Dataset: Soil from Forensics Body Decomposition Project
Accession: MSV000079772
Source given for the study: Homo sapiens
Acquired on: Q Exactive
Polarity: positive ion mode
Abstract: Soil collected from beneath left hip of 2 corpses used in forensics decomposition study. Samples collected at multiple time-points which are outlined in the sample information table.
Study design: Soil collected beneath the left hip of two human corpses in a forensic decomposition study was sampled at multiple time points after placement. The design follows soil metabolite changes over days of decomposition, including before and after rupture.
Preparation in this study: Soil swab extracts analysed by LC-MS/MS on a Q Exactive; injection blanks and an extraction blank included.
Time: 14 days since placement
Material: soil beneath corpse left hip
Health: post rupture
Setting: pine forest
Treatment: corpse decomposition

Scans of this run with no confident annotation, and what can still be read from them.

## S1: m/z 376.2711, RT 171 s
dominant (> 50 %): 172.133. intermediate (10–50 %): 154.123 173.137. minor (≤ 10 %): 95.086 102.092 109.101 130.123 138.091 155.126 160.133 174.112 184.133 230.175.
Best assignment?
By mass alone: 109.101 C8H13+, 95.086 C7H11+. No formula scored well. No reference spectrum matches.

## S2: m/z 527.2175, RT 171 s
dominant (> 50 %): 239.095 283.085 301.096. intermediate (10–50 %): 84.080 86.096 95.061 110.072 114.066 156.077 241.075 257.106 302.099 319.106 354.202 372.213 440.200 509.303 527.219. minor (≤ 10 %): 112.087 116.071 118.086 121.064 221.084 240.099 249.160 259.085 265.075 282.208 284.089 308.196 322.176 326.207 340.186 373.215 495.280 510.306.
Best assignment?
By mass alone: 156.077 C6H10N3O2+, 116.071 C5H10NO2+, 114.066 C4H8N3O+, 112.087 C5H10N3+, 110.072 C5H8N3+, 95.061 C5H7N2+, 86.096 C5H12N+, 84.080 C5H10N+. Commonly read as 110.072 (histidine immonium), 86.096 (leucine or isoleucine immonium), though other structures fit. No formula scored well. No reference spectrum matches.

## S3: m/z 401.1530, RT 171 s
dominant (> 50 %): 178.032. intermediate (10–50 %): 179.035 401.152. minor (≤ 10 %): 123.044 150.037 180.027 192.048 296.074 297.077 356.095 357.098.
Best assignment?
[M+H]+ of C21H24N2O4S; best candidate, uncertain: CC(=O)OC1C(=O)N(CCN(C)C)c2ccccc2SC1c1ccc(O)cc1. Likely class: Benzothiazepines.
Structure candidates for C21H24N2O4S [M+H]+, most likely first: 0.56 CC(=O)OC1C(=O)N(CCN(C)C)c2ccccc2SC1c1ccc(O)cc1; 0.13 N-Desmethyl Diltiazem, CNCCN1C(=O)C(OC(C)=O)C(c2ccc(OC)cc2)Sc2ccccc21; 0.31 something else
Annotated peaks: 150.037: C8H8NS+; 178.032: C9H8NOS+; 296.074: C17H14NO2S+ (C4H11NO2 lost); 356.095: C19H18NO4S+ (C2H7N lost); 401.152: precursor

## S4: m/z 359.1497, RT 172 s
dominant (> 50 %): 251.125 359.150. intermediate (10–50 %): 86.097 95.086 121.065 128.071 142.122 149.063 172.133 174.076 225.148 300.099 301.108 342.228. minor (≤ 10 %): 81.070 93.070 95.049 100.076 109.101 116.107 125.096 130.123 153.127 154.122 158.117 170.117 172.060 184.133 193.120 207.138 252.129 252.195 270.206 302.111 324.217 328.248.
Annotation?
By mass alone: 130.123 C7H16NO+, 128.071 C6H10NO2+, 121.065 C8H9O+, 116.107 C6H14NO+, 109.101 C8H13+, 100.076 C5H10NO+, 95.086 C7H11+, 95.049 C6H7O+, 93.070 C7H9+, 86.097 C5H12N+, 81.070 C6H9+. Commonly read as 86.097 (leucine or isoleucine immonium), though other structures fit. No formula scored well. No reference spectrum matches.

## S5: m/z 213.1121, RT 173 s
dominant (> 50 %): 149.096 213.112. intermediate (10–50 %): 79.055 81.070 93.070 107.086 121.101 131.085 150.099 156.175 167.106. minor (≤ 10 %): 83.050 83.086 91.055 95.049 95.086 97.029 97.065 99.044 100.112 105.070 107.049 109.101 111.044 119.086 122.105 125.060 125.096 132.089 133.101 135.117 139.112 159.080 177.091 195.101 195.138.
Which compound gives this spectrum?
C11H17O4+; most likely C11H16O4 as [M+H]+. No structure assigned.
Annotated peaks: 79.055: C6H7+ (C5H10O4 lost); 81.070: C6H9+ (C5H8O4 lost); 91.055: C7H7+ (C4H10O4 lost); 93.070: C7H9+ (C4H8O4 lost); 95.086: C7H11+ (C4H6O4 lost); 99.044: C5H7O2+ (C6H10O2 lost); 105.070: C8H9+ (C3H8O4 lost); 107.049: C7H7O+ (C4H10O3 lost); 107.086: C8H11+ (C3H6O4 lost); 109.101: C8H13+ (C3H4O4 lost); 131.085: C10H11+ (CH6O4 lost); 149.096: C10H13O+ (CH2O2 + H2O lost); 167.106: C10H15O2+ (CH2O2 lost); 177.091: C11H13O2+ (2 H2O lost); 195.101: C11H15O3+ (H2O lost); 213.112: precursor

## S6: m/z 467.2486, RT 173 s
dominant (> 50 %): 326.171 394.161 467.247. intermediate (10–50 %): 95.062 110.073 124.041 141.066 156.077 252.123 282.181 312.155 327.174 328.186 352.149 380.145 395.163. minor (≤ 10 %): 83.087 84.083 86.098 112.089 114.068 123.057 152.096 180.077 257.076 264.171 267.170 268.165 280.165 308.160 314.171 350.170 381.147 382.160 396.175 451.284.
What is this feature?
By mass alone: 156.077 C6H10N3O2+, 141.066 C6H9N2O2+. No formula scored well. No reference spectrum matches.

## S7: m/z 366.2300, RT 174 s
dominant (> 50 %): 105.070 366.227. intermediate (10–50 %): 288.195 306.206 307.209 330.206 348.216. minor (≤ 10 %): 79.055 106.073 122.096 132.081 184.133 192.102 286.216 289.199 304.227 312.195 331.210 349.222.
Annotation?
By mass alone: 122.096 C8H12N+, 105.070 C8H9+. No formula scored well. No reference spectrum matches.

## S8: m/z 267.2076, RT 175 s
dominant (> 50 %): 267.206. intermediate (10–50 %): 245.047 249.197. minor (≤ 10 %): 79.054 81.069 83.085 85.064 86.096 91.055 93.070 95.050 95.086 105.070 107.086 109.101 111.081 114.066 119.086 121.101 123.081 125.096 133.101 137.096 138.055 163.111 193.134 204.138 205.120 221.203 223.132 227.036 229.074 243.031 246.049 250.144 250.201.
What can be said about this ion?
Tentative composition C15H27N2O2+.
Annotated peaks: 79.054: C6H7+ (C9H20N2O2 lost); 81.069: C6H9+ (C9H18N2O2 lost); 83.085: C6H11+ (C9H16N2O2 lost); 85.064: C5H9O+ (C10H18N2O lost); 86.096: C5H12N+ (C10H15NO2 lost); 93.070: C7H9+ (C8H18N2O2 lost); 95.050: C6H7O+ (C9H20N2O lost); 95.086: C7H11+ (C8H16N2O2 lost); 105.070: C8H9+ (C7H18N2O2 lost); 107.086: C8H11+ (C7H16N2O2 lost); 109.101: C8H13+ (C7H14N2O2 lost); 111.081: C7H11O+ (C8H16N2O lost); 119.086: C9H11+ (C6H16N2O2 lost); 123.081: C8H11O+ (C7H16N2O lost); 137.096: C9H13O+ (C6H14N2O lost); 138.055: C7H8NO2+ (C8H19N lost); 193.134: C11H17N2O+ (C4H10O lost); 204.138: C13H18NO+ (C2H9NO lost); 249.197: C15H25N2O+ (H2O lost); 267.206: precursor

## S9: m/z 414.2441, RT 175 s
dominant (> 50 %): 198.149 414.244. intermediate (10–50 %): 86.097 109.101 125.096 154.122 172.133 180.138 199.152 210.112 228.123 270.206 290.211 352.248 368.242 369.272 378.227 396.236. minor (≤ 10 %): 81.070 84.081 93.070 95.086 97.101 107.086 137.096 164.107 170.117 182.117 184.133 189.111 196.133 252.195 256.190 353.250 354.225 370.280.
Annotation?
Neutral losses: H2O to 396.236. By mass alone: 137.096 C9H13O+, 109.101 C8H13+, 107.086 C8H11+, 97.101 C7H13+, 95.086 C7H11+, 93.070 C7H9+, 86.097 C5H12N+, 84.081 C5H10N+, 81.070 C6H9+. Commonly read as 86.097 (leucine or isoleucine immonium), though other structures fit. No formula scored well. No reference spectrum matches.

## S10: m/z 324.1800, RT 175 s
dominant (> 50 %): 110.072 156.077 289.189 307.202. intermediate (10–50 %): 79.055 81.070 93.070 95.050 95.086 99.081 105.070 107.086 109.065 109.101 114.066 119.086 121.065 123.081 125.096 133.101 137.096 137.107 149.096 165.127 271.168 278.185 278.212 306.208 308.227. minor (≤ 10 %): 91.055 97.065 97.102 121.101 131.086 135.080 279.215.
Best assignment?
By mass alone: 149.096 C10H13O+, 137.107 C8H13N2+, 137.096 C9H13O+, 135.080 C9H11O+, 131.086 C10H11+, 123.081 C8H11O+, 121.065 C8H9O+, 119.086 C9H11+, 114.066 C4H8N3O+, 110.072 C5H8N3+, 109.101 C8H13+, 109.065 C7H9O+, 107.086 C8H11+, 105.070 C8H9+, 99.081 C6H11O+, 97.102 C7H13+, 97.065 C6H9O+, 95.086 C7H11+, 95.050 C6H7O+, 93.070 C7H9+, 91.055 C7H7+, 81.070 C6H9+, 79.055 C6H7+. Commonly read as 110.072 (histidine immonium), though other structures fit. No formula scored well. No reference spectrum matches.

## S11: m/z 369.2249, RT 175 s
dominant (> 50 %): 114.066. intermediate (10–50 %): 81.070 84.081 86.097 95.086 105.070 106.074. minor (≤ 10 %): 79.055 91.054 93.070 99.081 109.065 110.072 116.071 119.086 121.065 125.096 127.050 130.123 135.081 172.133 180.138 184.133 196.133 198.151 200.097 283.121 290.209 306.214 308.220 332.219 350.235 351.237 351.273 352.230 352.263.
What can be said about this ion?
By mass alone: 135.081 C9H11O+, 130.123 C7H16NO+, 127.050 C5H7N2O2+, 121.065 C8H9O+, 119.086 C9H11+, 116.071 C5H10NO2+, 114.066 C4H8N3O+, 109.065 C7H9O+, 105.070 C8H9+, 95.086 C7H11+, 93.070 C7H9+, 91.054 C7H7+, 86.097 C5H12N+, 84.081 C5H10N+, 81.070 C6H9+, 79.055 C6H7+. Commonly read as 86.097 (leucine or isoleucine immonium), though other structures fit. No formula scored well. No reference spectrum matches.

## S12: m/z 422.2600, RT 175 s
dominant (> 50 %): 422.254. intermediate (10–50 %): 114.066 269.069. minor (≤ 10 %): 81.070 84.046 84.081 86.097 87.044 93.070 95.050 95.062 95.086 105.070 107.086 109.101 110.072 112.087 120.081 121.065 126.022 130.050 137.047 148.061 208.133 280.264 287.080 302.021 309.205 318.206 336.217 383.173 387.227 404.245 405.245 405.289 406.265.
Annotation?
By mass alone: 130.050 C5H8NO3+, 121.065 C8H9O+, 120.081 C8H10N+, 114.066 C4H8N3O+, 112.087 C5H10N3+, 110.072 C5H8N3+, 109.101 C8H13+, 107.086 C8H11+, 105.070 C8H9+, 95.086 C7H11+, 95.050 C6H7O+, 93.070 C7H9+, 87.044 C4H7O2+, 86.097 C5H12N+, 84.081 C5H10N+, 81.070 C6H9+. Commonly read as 110.072 (histidine immonium), 86.097 (leucine or isoleucine immonium), though other structures fit. No formula scored well. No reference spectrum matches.

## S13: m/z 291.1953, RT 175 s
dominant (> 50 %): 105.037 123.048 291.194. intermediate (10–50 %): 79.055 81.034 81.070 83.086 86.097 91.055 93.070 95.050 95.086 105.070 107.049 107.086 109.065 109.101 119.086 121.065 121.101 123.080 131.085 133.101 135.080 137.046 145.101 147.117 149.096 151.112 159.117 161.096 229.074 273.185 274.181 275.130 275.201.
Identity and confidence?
Neutral losses: H2O to 273.185. By mass alone: 159.117 C12H15+, 147.117 C11H15+, 145.101 C11H13+, 131.085 C10H11+, 123.080 C8H11O+, 121.065 C8H9O+, 119.086 C9H11+, 109.101 C8H13+, 109.065 C7H9O+, 107.086 C8H11+, 107.049 C7H7O+, 105.070 C8H9+, 95.086 C7H11+, 95.050 C6H7O+, 93.070 C7H9+, 91.055 C7H7+, 86.097 C5H12N+, 83.086 C6H11+, 81.070 C6H9+, 81.034 C5H5O+, 79.055 C6H7+. Commonly read as 91.055 (benzyl or tropylium), 86.097 (leucine or isoleucine immonium), though other structures fit. No formula scored well. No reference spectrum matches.

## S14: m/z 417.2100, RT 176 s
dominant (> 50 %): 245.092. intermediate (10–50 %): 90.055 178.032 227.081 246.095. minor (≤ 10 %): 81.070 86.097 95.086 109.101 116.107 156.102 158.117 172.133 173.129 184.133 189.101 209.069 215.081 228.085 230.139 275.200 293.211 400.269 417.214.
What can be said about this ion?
By mass alone: 173.129 C8H17N2O2+, 116.107 C6H14NO+, 90.055 C3H8NO2+. No formula scored well. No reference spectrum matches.

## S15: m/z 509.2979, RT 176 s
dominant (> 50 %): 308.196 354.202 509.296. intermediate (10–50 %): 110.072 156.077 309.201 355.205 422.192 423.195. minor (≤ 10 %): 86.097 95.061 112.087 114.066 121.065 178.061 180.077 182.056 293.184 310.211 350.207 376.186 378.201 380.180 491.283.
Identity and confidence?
By mass alone: 156.077 C6H10N3O2+, 110.072 C5H8N3+, 95.061 C5H7N2+. Commonly read as 110.072 (histidine immonium), though other structures fit. No formula scored well. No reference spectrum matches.

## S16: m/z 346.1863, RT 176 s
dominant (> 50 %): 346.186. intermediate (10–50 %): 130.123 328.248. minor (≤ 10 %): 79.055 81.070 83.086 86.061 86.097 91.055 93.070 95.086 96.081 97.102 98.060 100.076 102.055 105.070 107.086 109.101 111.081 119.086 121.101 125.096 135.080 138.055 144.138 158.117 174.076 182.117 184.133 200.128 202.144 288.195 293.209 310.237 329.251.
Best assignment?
Neutral losses: C6H10O4 to 200.128, C6H10O5 to 184.133. By mass alone: 138.055 C7H8NO2+, 135.080 C9H11O+, 130.123 C7H16NO+, 119.086 C9H11+, 111.081 C7H11O+, 109.101 C8H13+, 107.086 C8H11+, 105.070 C8H9+, 102.055 C4H8NO2+, 100.076 C5H10NO+, 98.060 C5H8NO+, 97.102 C7H13+, 96.081 C6H10N+, 95.086 C7H11+, 93.070 C7H9+, 91.055 C7H7+, 86.097 C5H12N+, 86.061 C4H8NO+, 83.086 C6H11+, 81.070 C6H9+, 79.055 C6H7+. No formula scored well. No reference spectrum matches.
